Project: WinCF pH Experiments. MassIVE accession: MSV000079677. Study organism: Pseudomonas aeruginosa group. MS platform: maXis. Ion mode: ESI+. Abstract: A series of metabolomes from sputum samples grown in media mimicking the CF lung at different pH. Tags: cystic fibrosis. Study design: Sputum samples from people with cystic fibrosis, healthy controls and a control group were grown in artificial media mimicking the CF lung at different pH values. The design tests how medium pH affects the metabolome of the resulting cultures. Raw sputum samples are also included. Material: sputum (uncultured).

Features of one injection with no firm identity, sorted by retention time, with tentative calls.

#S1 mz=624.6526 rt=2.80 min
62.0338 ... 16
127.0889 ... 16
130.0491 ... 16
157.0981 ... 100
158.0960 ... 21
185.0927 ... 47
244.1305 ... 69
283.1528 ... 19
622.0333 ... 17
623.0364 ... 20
Small ions: 158.0960 C11H12N+, 130.0491 C5H8NO3+. No formula scored well. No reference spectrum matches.

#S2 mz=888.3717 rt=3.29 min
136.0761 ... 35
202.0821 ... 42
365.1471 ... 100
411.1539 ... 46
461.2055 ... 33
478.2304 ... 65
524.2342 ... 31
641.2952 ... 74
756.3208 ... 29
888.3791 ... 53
Likely formula C39H53N9O15 ([M+H]+, ion C39H54N9O15+). This scan alone may not settle the call. (p = 0.77).
Peak formulas, by exact mass: 888.3791 = precursor | 756.3208 = C35H46N7O12+ (loss of C4H8N2O3) | 136.0761 = C8H10NO+
Candidates for C39H53N9O15 [M+H]+, with the chance of each: CC(C)CC(NC(=O)C(Cc1ccc(O)cc1)NC(=O)C(CC(N)=O)NC(=O)C(N)CO)C(=O)NC(Cc1ccc(O)cc1)C(=O)NC(CC(=O)O)C(=O)NC(CC(N)=O)C(=O)O (in silico) 10% | not listed 90%

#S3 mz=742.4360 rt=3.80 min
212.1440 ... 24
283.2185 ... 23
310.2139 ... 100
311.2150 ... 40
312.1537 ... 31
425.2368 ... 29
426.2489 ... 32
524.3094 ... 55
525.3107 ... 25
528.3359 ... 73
Likely formula C34H59N7O11 ([M+H]+, ion C34H60N7O11+). This scan alone may not settle the call. (p = 0.85).
Peak formulas, by exact mass: 426.2489 = C22H36NO7+ | 212.1440 = C15H18N+

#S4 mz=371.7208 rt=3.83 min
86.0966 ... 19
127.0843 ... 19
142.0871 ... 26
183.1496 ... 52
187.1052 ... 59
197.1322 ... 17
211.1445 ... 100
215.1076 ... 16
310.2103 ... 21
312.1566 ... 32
Small ions: 142.0871 C7H12NO2+, 86.0966 C5H12N+. Often a marker: 86.0966 (leucine or isoleucine immonium); isomers are possible. No formula scored well. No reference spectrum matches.

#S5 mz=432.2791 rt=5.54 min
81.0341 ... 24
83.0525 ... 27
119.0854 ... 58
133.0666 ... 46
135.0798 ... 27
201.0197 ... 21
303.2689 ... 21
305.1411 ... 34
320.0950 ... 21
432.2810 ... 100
Small ions: 119.0854 C9H11+, 81.0341 C5H5O+. No formula scored well. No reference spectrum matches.

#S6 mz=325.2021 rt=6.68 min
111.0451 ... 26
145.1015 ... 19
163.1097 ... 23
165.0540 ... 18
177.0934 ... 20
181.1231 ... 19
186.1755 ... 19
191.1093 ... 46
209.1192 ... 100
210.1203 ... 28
Small ions: 145.1015 C11H13+. No formula scored well. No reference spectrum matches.

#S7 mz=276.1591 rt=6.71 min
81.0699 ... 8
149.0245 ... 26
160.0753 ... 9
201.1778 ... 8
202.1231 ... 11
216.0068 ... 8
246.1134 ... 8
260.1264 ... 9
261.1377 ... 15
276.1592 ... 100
Likely formula C16H21NO3 ([M+H]+, ion C16H22NO3+).

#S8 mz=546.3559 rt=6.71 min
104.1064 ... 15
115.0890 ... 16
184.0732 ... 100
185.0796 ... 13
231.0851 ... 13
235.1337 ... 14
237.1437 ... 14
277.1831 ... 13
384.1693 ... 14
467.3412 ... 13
Best ion formula, uncertain: C28H53NO7P+. (p = 0.87).
Peak formulas, by exact mass: 277.1831 = C20H23N+• | 235.1337 = C14H19O3+ | 185.0796 = C9H13O4+ | 184.0732 = C5H15NO4P+ | 104.1064 = C5H14NO+

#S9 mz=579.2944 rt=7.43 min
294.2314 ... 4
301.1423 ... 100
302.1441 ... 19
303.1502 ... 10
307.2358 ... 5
Best ion formula, uncertain: C32H44NaO8+. This scan alone may not settle the call. (p = 0.81)

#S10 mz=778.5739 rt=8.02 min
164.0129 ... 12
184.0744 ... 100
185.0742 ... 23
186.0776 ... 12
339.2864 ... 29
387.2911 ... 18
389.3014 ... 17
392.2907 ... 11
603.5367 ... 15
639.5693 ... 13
Best ion formula, uncertain: C45H81NO7P+. Class: Glycerophospholipids. (p = 0.74).
Peak formulas, by exact mass: 639.5693 = C43H75O3+ (loss of C2H6NO4P) | 392.2907 = C20H43NO4P+ | 184.0744 = C12H10NO+

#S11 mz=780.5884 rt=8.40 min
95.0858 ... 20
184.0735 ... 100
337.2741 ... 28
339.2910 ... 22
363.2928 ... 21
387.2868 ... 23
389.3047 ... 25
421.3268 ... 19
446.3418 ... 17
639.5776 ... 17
Best ion formula, uncertain: C45H83NO7P+.
Peak formulas, by exact mass: 446.3418 = C24H49NO4P+ | 389.3047 = C25H41O3+ | 387.2868 = C25H39O3+ | 363.2928 = C26H37N+• | 337.2741 = C21H37O3+ | 184.0735 = C5H15NO4P+ | 95.0858 = C7H11+

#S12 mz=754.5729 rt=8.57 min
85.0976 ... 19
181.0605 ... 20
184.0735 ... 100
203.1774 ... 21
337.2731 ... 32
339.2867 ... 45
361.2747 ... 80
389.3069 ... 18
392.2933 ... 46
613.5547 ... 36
Best ion formula, uncertain: C43H81NO7P+. (p = 0.57).
Peak formulas, by exact mass: 613.5547 = C41H73O3+ (loss of C2H8NO4P) | 361.2747 = C23H37O3+ | 339.2867 = C21H39O3+ | 337.2731 = C21H37O3+ | 184.0735 = C5H15NO4P+

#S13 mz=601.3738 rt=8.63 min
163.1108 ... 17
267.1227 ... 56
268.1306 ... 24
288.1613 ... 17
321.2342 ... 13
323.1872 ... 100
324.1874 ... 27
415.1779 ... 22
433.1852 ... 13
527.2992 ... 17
Best ion formula, uncertain: C35H53O8+. This scan alone may not settle the call.

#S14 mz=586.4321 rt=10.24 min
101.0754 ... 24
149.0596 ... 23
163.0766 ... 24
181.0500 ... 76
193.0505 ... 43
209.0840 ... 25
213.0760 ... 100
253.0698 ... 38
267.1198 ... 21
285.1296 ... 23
No formula scored well. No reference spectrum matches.

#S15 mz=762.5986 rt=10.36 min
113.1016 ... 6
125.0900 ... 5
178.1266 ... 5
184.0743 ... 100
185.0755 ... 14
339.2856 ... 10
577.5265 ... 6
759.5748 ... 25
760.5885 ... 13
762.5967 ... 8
Likely the lipid PC 34:0 (C42H84NO8P, [M+H]+). (p = 0.74)

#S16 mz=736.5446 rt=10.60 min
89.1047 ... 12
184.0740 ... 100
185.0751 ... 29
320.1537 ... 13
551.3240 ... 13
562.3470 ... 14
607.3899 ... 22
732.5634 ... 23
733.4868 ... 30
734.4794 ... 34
No formula scored well. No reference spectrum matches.

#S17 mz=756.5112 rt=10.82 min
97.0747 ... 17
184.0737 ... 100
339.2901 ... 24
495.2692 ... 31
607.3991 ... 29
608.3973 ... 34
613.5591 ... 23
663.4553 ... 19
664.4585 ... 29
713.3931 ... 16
No formula scored well. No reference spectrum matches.

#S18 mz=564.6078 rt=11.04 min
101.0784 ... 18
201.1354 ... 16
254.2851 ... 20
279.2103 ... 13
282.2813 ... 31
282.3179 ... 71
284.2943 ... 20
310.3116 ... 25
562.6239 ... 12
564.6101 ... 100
Best ion formula, uncertain: C38H78NO+.

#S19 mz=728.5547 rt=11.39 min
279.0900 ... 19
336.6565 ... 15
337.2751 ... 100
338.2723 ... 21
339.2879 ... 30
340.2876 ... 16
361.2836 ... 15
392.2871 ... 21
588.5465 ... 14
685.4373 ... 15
Likely formula C41H78NO7P ([M+H]+, ion C41H79NO7P+). This scan alone may not settle the call. (p = 0.87).
Peak formulas, by exact mass: 588.5465 = C35H75NO3P+ (loss of C6H4O4) | 339.2879 = C21H39O3+ | 337.2751 = C21H37O3+

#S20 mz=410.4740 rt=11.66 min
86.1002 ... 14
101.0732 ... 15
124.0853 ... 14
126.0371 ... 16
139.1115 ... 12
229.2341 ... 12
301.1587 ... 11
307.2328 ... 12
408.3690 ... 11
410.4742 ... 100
Best ion formula, uncertain: C28H60N+. This scan alone may not settle the call. Much of the strong signal is not assigned to this ion.
